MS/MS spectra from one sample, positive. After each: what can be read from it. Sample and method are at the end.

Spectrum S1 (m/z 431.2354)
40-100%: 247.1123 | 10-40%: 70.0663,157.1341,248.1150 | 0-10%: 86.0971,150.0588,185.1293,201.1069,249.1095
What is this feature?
[M+H]+ of C19H34N4O5S; a weak lead is CCC(C)C(NC(=O)C(C)N)C(=O)N1CCCC1C(=O)NC(CCSC)C(=O)O or something close to it. Class: Polypeptides. (p = 0.51). Retention 3.0 min.
Ranked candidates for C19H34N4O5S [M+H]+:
  CCC(C)C(NC(=O)C(C)N)C(=O)N1CCCC1C(=O)NC(CCSC)C(=O)O (35%)
  CSCCC(NC(=O)C1CCCN1C(=O)C(CC(C)C)NC(=O)C(C)N)C(=O)O (18%)
  none of these (47%)
Assigned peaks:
  249.1095 C14H17O4+ loss of C5H18N4OS
  247.1123 C10H19N2O3S+ loss of C9H16N2O2
  157.1341 C8H17N2O+
  86.0971 C5H12N+
  70.0663 C4H8N+

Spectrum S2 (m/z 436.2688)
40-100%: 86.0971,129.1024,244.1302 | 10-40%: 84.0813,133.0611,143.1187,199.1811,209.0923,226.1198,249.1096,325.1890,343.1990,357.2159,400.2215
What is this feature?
Small ions: 143.1187 C7H15N2O+, 86.0971 C5H12N+, 84.0813 C5H10N+. Retention 3.0 min.

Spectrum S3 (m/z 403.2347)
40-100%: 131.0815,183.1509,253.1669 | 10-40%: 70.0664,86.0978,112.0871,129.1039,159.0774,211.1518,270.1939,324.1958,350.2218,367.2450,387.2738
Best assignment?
Small ions: 70.0664 C4H8N+. Retention 3.0 min.

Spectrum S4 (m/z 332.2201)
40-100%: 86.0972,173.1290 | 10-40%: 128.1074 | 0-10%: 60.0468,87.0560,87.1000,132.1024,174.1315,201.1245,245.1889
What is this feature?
[M+H]+ of C15H29N3O5; a weak lead is Ser-Ile-Leu, CCC(C)C(NC(=O)C(N)CO)C(=O)NC(CC(C)C)C(=O)O or something close to it. Class: Carboxylic acids and derivatives. (p = 0.51). Retention 3.1 min.
Ranked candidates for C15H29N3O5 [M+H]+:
  Ser-Ile-Ile, CCC(C)C(NC(=O)C(NC(=O)C(N)CO)C(C)CC)C(=O)O (16%)
  Ser-Ile-Leu, CCC(C)C(NC(=O)C(N)CO)C(=O)NC(CC(C)C)C(=O)O (10%)
  Ser-Leu-Leu, CC(C)CC(NC(=O)C(CC(C)C)NC(=O)C(N)CO)C(=O)O (4%)
  Ser-Leu-Ile, CCC(C)C(NC(=O)C(CC(C)C)NC(=O)C(N)CO)C(=O)O (4%)
  none of these (66%)
Assigned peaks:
  173.1290 C8H17N2O2+ loss of C7H13NO3
  128.1074 C7H14NO+
  87.0560 C3H7N2O+
  86.0972 C5H12N+

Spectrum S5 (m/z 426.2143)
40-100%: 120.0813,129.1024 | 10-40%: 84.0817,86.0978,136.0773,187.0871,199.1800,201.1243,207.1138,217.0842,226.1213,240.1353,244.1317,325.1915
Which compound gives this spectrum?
Small ions: 120.0813 C8H10N+, 84.0817 C5H10N+. Retention 3.1 min.

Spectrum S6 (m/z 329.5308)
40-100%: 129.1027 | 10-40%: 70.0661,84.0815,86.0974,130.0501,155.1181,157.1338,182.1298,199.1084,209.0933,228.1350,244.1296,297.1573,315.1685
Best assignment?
Small ions: 86.0974 C5H12N+, 84.0815 C5H10N+, 70.0661 C4H8N+. Retention 3.1 min.

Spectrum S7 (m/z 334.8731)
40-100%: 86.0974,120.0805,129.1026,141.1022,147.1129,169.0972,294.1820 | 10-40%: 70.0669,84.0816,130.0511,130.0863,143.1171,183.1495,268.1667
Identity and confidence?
Small ions: 120.0805 C8H10N+, 86.0974 C5H12N+, 84.0816 C5H10N+. Retention 3.2 min.

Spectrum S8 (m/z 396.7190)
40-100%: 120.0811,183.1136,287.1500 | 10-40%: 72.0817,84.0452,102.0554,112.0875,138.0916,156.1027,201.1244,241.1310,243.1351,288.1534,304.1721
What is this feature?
Small ions: 156.1027 C8H14NO2+, 120.0811 C8H10N+, 102.0554 C4H8NO2+, 84.0452 C4H6NO+, 72.0817 C4H10N+. Retention 3.2 min.

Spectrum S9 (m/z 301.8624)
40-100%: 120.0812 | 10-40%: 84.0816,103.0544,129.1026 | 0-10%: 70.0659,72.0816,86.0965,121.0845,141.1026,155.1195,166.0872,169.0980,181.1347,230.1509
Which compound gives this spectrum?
Small ions: 86.0965 C5H12N+, 84.0816 C5H10N+, 72.0816 C4H10N+, 70.0659 C4H8N+. Retention 3.2 min.

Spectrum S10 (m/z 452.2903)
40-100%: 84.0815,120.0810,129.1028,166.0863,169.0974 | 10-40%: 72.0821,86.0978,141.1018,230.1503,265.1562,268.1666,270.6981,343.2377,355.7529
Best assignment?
Candidate ion formulas, none certain: C27H38N3O3+ (71% of fragment height). Small ions: 120.0810 C8H10N+, 84.0815 C5H10N+. Retention 3.2 min.

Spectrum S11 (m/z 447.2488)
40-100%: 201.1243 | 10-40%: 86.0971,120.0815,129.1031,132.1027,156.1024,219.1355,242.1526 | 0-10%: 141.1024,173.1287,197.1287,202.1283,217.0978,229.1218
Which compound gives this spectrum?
Likely formula C19H34N4O8 ([M+H]+, ion C19H35N4O8+). Class: Polypeptides. This scan alone may not settle the call. (p = 0.91). Retention 3.2 min.
Assigned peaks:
  242.1526 C16H20NO+
  229.1218 C15H17O2+
  217.0978 C12H13N2O2+
  201.1243 C9H17N2O3+
  197.1287 C10H17N2O2+
  173.1287 C8H17N2O2+
  156.1024 C8H14NO2+
  141.1024 C7H13N2O+
  132.1027 C6H14NO2+
  120.0815 C8H10N+
  86.0971 C5H12N+

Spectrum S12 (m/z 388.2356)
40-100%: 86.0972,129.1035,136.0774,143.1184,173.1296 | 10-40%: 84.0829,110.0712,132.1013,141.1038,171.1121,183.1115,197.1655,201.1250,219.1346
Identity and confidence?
Small ions: 86.0972 C5H12N+. Retention 3.2 min.

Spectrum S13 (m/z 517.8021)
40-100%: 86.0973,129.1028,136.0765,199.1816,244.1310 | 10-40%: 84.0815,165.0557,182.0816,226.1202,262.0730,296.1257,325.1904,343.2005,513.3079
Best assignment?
Small ions: 86.0973 C5H12N+, 84.0815 C5H10N+. Retention 3.3 min.

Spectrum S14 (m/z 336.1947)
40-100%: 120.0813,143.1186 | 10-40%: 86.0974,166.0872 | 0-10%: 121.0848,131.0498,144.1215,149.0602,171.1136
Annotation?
Likely formula C17H25N3O4 ([M+H]+, ion C17H26N3O4+). (p = 1.00). Retention 3.3 min.
Ranked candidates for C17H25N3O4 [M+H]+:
  Gly-Leu-Phe, CC(C)CC(NC(=O)CN)C(=O)NC(Cc1ccccc1)C(=O)O (30%)
  Leu-Gly-Phe, CC(C)CC(N)C(=O)NCC(=O)NC(Cc1ccccc1)C(=O)O (17%)
  none of these (53%)
Assigned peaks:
  166.0872 C9H12NO2+ loss of C8H14N2O2
  143.1186 C7H15N2O+ loss of C10H11NO3
  120.0813 C8H10N+
  86.0974 C5H12N+

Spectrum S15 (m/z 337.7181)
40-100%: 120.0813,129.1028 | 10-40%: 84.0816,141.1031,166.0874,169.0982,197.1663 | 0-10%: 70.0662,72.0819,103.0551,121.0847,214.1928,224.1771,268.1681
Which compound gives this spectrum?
Small ions: 120.0813 C8H10N+, 84.0816 C5H10N+, 72.0819 C4H10N+, 70.0662 C4H8N+. Retention 3.4 min.

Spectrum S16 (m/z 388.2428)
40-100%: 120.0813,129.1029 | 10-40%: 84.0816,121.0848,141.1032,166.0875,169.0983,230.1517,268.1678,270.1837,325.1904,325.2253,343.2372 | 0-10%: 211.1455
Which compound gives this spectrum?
Small ions: 141.1032 C7H13N2O+, 120.0813 C8H10N+, 84.0816 C5H10N+. Retention 3.4 min.

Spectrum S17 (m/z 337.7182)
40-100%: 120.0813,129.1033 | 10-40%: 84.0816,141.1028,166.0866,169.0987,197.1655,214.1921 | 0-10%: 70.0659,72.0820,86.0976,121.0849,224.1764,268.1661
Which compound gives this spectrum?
Small ions: 120.0813 C8H10N+, 86.0976 C5H12N+, 84.0816 C5H10N+, 72.0820 C4H10N+, 70.0659 C4H8N+. Retention 3.4 min.

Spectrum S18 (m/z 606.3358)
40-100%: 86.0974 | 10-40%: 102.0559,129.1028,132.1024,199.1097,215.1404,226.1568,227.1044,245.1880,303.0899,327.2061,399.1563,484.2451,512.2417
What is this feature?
Small ions: 102.0559 C4H8NO2+, 86.0974 C5H12N+. Retention 3.6 min.

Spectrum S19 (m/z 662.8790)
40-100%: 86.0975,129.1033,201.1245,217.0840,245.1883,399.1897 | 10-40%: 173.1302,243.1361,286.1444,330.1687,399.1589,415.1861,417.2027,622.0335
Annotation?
Small ions: 86.0975 C5H12N+. Retention 3.7 min.

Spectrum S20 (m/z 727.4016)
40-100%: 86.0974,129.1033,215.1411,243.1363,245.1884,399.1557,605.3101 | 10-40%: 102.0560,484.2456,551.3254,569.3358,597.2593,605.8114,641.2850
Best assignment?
Small ions: 102.0560 C4H8NO2+, 86.0974 C5H12N+. Retention 3.7 min.

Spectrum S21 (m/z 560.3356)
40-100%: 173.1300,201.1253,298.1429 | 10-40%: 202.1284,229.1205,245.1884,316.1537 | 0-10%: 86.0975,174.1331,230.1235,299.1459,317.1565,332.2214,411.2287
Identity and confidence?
Likely formula C27H47N5O6 ([M+Na]+, ion C27H47N5NaO6+). Another ion of the same compound would help confirm this. (p = 0.77). Retention 3.7 min.
Assigned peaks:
  411.2287 C24H31N2O4+ loss of C3H16N3NaO2
  86.0975 C5H12N+

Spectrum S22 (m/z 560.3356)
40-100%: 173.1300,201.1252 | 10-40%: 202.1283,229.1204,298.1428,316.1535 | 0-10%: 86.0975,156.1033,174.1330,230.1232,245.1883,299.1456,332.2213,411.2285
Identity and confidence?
Likely formula C27H47N5O6 ([M+Na]+, ion C27H47N5NaO6+). Another ion of the same compound would help confirm this. (p = 0.75). Retention 3.7 min.
Assigned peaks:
  411.2285 C24H31N2O4+ loss of C3H16N3NaO2
  86.0975 C5H12N+

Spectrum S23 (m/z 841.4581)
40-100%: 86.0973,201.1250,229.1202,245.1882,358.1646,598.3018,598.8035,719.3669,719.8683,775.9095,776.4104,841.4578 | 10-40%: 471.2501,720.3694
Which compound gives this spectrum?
Small ions: 86.0973 C5H12N+. Retention 3.8 min.

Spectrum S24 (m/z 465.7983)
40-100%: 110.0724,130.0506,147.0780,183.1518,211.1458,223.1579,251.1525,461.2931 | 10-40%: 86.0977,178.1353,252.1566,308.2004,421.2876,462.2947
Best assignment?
Small ions: 86.0977 C5H12N+. Retention 3.9 min.

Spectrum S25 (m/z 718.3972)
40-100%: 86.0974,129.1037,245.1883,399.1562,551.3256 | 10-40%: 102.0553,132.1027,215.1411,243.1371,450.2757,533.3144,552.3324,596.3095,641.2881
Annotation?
Ion formula probably C31H56N7O12+. (p = 0.58). Retention 4.0 min.
Assigned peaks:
  399.1562 C14H27N2O11+
  245.1883 C17H25O+
  243.1371 C16H19O2+
  132.1027 C6H14NO2+
  102.0553 C4H8NO2+
  86.0974 C5H12N+

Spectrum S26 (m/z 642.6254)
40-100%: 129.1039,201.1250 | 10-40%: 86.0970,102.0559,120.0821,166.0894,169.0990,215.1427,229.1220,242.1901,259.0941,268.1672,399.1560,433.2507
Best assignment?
Small ions: 102.0559 C4H8NO2+, 86.0970 C5H12N+. Retention 4.1 min.

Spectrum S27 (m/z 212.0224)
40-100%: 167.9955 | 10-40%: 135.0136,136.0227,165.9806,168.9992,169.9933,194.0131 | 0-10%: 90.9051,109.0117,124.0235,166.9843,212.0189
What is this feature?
Candidate ion formulas, none certain: C5H10NO6S+ (57% of fragment height). Under C5H10NO6S+: fragments: 167.9955 C3H6NO5S+, 165.9806 C3H4NO5S+, 136.0227 C3H6NO5+, 124.0235 C2H6NO5+, 109.0117 C2H5O5+. Mass differences fit C2H6O to 165.9806. Retention 4.3 min.

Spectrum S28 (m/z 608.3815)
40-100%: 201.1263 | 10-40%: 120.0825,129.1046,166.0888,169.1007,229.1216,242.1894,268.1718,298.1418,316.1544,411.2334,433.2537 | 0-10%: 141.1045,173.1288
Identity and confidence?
Small ions: 169.1007 C13H13+. Retention 4.5 min.

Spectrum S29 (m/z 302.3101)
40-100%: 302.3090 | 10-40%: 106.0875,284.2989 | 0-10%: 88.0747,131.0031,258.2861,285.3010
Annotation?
Mass differences fit H2O to 284.2989. Small ions: 88.0747 C4H10NO+. Retention 5.9 min.

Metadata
Source: Homo sapiens
MS platform: maXis
Study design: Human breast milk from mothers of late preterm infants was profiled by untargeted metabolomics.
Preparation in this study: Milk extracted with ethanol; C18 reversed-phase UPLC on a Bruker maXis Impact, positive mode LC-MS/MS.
Material: breast milk
Extract: ethanol
Clinical group: healthy
Method: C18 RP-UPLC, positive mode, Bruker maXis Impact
